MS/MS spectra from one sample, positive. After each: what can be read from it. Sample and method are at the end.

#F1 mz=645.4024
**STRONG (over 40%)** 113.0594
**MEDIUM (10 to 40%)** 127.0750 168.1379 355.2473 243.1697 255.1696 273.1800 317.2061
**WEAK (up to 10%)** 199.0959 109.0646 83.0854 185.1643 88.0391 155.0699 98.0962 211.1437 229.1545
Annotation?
By mass alone: 168.1379 C10H18NO+, 127.0750 C7H11O2+, 113.0594 C6H9O2+. RT 302 s.

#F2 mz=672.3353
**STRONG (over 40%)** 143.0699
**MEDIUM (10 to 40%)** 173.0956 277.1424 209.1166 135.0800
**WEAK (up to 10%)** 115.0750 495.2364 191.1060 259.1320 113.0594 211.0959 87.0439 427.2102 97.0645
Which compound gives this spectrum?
Ranked ion formulas (unconfirmed): C36H50NO11+ (95% of fragment height). Assuming C36H50NO11+: main product ions: 495.2364 C29H35O7+, 277.1424 C16H21O4+, 259.1320 C16H19O3+, 209.1166 C12H17O3+, 191.1060 C12H15O2+, 173.0956 C12H13O+, 143.0699 C7H11O3+, 135.0800 C9H11O+, 115.0750 C6H11O2+, 113.0594 C6H9O2+. RT 330 s.

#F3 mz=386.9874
**STRONG (over 40%)** 386.9885 [C11H11Cl2F2N4O3S+ precursor] 113.0594 [C6H9O2+]
**MEDIUM (10 to 40%)** 154.0772 114.0627 88.0391 [C3H6NO2+] 257.1751 232.9106 274.9806 115.0638 256.1727
**WEAK (up to 10%)** 255.1694 272.9648 250.9209 89.0424 196.9339 [C4H3Cl2N2OS+] 90.0432 212.1640 213.1676
What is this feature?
Tentative composition C11H11Cl2F2N4O3S+. RT 288 s.
Candidates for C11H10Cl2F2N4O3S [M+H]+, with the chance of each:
- Sulfentrazone, Cc1nn(-c2cc(NS(C)(=O)=O)c(Cl)cc2Cl)c(=O)n1C(F)F: 30%
- not listed: 70%

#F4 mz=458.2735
**STRONG (over 40%)** 217.0702 [C9H13O6+] 171.0647 [C8H11O4+] 83.0854 [C6H11+]
**MEDIUM (10 to 40%)** 111.0437 [C6H7O2+] 125.0593 [C7H9O2+] 143.0699 [C7H11O3+] 97.1009 [C7H13+]
**WEAK (up to 10%)** 337.2000 [C19H29O5+] 441.2469 [C23H37O8+] 355.2108 [C19H31O6+] 199.0593 [C9H11O5+] 87.0439 [C4H7O2+] 153.0542 [C8H9O3+] 81.0698 [C6H9+] 243.1947 139.1477
What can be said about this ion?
Tentative composition C23H40NO8+. RT 319 s.

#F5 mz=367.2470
**STRONG (over 40%)** 97.0645 [C6H9O+]
**MEDIUM (10 to 40%)** 125.0593 [C7H9O2+] 143.0698 [C7H11O3+] 115.0750 [C6H11O2+] 83.0854 [C6H11+]
**WEAK (up to 10%)** 97.1008 [C7H13+] 87.0439 137.0957
Which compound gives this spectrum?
Tentative composition C21H35O5+. RT 321 s.

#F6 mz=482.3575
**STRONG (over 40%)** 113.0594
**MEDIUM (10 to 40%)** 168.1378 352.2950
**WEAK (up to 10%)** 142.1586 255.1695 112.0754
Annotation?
Ranked ion formulas (unconfirmed): C26H48N3O5+ (100% of fragment height); C24H53NO6P+ (94% of fragment height). The first would be C26H47N3O5 as [M+H]+. Assuming C26H48N3O5+: peaks explained: 352.2950 C20H38N3O2+, 168.1378 C10H18NO+, 142.1586 C9H20N+, 113.0594 C6H9O2+. RT 323 s.

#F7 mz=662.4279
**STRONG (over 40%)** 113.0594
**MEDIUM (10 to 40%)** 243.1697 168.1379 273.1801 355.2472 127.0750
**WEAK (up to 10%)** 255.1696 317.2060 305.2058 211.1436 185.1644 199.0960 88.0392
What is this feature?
By mass alone: 168.1379 C10H18NO+, 127.0750 C7H11O2+, 113.0594 C6H9O2+. RT 302 s.

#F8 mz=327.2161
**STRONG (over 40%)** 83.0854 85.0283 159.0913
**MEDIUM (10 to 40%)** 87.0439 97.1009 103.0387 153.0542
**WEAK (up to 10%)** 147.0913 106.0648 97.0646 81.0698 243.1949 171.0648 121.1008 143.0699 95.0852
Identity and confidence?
By mass alone: 159.0913 C10H11N2+, 153.0542 C8H9O3+, 147.0913 C9H11N2+, 106.0648 C7H8N+, 103.0387 C4H7O3+, 97.1009 C7H13+, 97.0646 C6H9O+, 87.0439 C4H7O2+, 85.0283 C4H5O2+, 83.0854 C6H11+, 81.0698 C6H9+. Commonly read as 159.0913 (tryptophan immonium), though other structures fit. RT 322 s.

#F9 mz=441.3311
**STRONG (over 40%)** 113.0594 [C6H9O2+]
**MEDIUM (10 to 40%)** 185.1644 [C10H21N2O+] 311.2681 [C18H35N2O2+]
**WEAK (up to 10%)** 355.2946 [C20H39N2O3+] 109.1009
What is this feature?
Tentative composition C24H45N2O5+. This ion alone may not settle the call. RT 314 s.

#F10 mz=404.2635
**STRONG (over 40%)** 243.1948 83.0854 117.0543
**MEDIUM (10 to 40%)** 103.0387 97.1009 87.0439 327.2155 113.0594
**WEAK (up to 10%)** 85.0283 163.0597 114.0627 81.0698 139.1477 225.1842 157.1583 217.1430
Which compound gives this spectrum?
Ranked ion formulas (unconfirmed): C20H38NO7+ (96% of fragment height). The first would be C20H34O7 as [M+NH4]+. Assuming C20H38NO7+: peaks explained: 327.2155 C18H31O5+, 243.1948 C14H27O3+, 225.1842 C14H25O2+, 163.0597 C6H11O5+, 157.1583 C10H21O+, 139.1477 C10H19+, 117.0543 C5H9O3+, 113.0594 C6H9O2+, 103.0387 C4H7O3+, 97.1009 C7H13+, 87.0439 C4H7O2+, 85.0283 C4H5O2+, 83.0854 C6H11+, 81.0698 C6H9+. RT 329 s.

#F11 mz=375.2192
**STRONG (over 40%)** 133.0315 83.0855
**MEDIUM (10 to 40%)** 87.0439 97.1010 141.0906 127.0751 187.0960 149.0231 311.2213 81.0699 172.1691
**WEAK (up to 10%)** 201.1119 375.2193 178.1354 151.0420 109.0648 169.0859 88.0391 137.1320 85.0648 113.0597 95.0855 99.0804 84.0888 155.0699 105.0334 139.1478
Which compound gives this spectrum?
Ranked ion formulas (unconfirmed): C19H35O5S+ (89% of fragment height). By mass alone: 172.1691 C10H22NO+, 169.0859 C9H13O3+, 141.0906 C8H13O2+, 127.0751 C7H11O2+, 109.0648 C7H9O+, 97.1010 C7H13+, 88.0391 C3H6NO2+, 87.0439 C4H7O2+, 83.0855 C6H11+, 81.0699 C6H9+. RT 300 s.

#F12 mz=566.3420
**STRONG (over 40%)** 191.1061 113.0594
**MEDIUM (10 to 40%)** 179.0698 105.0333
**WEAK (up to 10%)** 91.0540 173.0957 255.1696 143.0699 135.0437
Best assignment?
Ranked ion formulas (unconfirmed): C29H48N3O8+ (98% of fragment height). By mass alone: 113.0594 C6H9O2+, 91.0540 C7H7+. RT 325 s.

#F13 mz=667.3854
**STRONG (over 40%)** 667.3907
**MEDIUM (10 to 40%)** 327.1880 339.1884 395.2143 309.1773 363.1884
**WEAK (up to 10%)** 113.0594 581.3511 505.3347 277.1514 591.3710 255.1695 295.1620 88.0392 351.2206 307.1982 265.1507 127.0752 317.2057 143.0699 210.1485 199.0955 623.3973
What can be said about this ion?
Neutral losses: C6H10O5 to 505.3347. By mass alone: 113.0594 C6H9O2+, 88.0392 C3H6NO2+. RT 301 s.

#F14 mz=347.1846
**STRONG (over 40%)** 165.0179 [C8H5O4+]
**MEDIUM (10 to 40%)** 83.0855 [C6H11+] 183.0284 [C8H7O5+] 149.0231 [C8H5O3+] 84.0888 87.0440 [C4H7O2+]
**WEAK (up to 10%)** 97.1010 [C7H13+] 312.2240 81.0699 [C6H9+] 98.1043 88.0473
What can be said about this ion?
Tentative composition C20H27O5+. RT 325 s.
Candidates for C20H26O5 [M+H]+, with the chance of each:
- dicyclohexyl 4-hydroxybenzene-1,2-dicarboxylate, O=C(OC1CCCCC1)c1ccc(O)cc1C(=O)OC1CCCCC1: 5%
- dicyclohexyl 3-hydroxybenzene-1,2-dicarboxylate, O=C(OC1CCCCC1)c1cccc(O)c1C(=O)OC1CCCCC1: 3%
- dicyclohexyl 4-hydroxybenzene-1,3-dicarboxylate, O=C(OC1CCCCC1)c1ccc(O)c(C(=O)OC2CCCCC2)c1: 3%
- not listed: 89%

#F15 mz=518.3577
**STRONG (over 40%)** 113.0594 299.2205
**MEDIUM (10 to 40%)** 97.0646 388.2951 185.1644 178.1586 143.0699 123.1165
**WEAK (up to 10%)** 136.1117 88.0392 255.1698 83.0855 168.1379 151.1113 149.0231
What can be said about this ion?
Ranked ion formulas (unconfirmed): C29H48N3O5+ (98% of fragment height). By mass alone: 143.0699 C7H11O3+, 136.1117 C9H14N+, 123.1165 C9H15+, 113.0594 C6H9O2+, 97.0646 C6H9O+, 88.0392 C3H6NO2+. RT 329 s.

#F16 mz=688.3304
**STRONG (over 40%)** 143.0698 [C7H11O3+] 227.0908 [C11H15O5+] 199.0958 [C10H15O4+]
**MEDIUM (10 to 40%)** 277.1423 [C16H21O4+] 209.1166 [C12H17O3+] 153.0906 [C9H13O2+] 173.0956 [C12H13O+] 301.1270 [C14H21O7+] 181.0854 [C10H13O3+] 135.0800 [C9H11O+]
**WEAK (up to 10%)** 125.0957 [C8H13O+] 245.1011 [C11H17O6+] 109.1009 [C8H13+] 113.0593 [C6H9O2+] 171.1010 [C9H15O3+] 143.1062 [C8H15O2+] 127.0749 [C7H11O2+] 435.2000 [C23H31O8+] 107.0852 [C8H11+] 111.0437 [C6H7O2+]
Best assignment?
Tentative composition C36H50NO12+. RT 285 s.

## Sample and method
Species: Homo sapiens
Mass spectrometer: Q Exactive
This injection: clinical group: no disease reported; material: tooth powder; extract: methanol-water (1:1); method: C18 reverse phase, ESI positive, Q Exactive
Data set: phase2 1000 teeth
